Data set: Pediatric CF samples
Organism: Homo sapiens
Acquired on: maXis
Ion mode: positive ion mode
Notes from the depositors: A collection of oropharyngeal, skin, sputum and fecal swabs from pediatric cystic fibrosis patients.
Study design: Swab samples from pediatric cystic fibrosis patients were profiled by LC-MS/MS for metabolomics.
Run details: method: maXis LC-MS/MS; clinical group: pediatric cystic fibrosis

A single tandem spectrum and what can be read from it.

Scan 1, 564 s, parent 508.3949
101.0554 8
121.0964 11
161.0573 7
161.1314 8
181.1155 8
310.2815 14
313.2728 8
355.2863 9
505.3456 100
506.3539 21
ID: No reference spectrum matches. Formula: undetermined. By mass alone: 161.1314 C12H17+, 121.0964 C4H13N2O2+.
